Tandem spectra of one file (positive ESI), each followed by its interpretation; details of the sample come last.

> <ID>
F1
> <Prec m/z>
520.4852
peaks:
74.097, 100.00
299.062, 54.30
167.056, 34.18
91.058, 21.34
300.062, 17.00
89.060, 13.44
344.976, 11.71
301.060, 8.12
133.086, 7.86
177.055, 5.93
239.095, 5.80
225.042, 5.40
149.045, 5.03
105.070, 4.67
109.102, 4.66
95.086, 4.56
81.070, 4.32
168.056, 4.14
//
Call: Low-mass fragments fit 149.045 C5H9O5+, 133.086 C6H13O3+, 89.060 C4H9O2+, 74.097 C4H12N+. Formula: undetermined. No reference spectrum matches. Elutes at 7.8 min.

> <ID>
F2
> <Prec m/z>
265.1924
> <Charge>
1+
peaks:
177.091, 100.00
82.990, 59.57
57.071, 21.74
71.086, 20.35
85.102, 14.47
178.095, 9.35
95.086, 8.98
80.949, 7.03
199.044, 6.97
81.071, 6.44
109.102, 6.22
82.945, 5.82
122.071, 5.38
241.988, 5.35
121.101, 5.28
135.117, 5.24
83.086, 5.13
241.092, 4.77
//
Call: Low-mass fragments fit 135.117 C10H15+, 109.102 C8H13+, 95.086 C7H11+, 85.102 C6H13+, 83.086 C6H11+, 81.071 C6H9+, 71.086 C5H11+. Formula: undetermined. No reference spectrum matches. Elutes at 7.9 min.

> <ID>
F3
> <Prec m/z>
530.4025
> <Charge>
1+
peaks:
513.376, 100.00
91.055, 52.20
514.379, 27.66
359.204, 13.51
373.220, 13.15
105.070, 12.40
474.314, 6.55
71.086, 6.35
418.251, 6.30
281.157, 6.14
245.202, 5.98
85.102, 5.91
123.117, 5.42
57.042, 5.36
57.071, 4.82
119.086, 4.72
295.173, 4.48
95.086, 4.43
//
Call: Low-mass fragments fit 105.070 C8H9+, 91.055 C7H7+, 85.102 C6H13+, 71.086 C5H11+. Commonly read as 91.055 (benzyl or tropylium), though other structures fit. Ranked ion formulas (unconfirmed): C33H56NO2S+ (score 0.13, explains 74%). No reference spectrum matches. Elutes at 7.8 min.

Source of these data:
Sample origin: Mus musculus
Acquired on: Q Exactive Plus
Dose: 0
Treatment: untreated control
Strain: Neuro-2a
Material: cells
Project: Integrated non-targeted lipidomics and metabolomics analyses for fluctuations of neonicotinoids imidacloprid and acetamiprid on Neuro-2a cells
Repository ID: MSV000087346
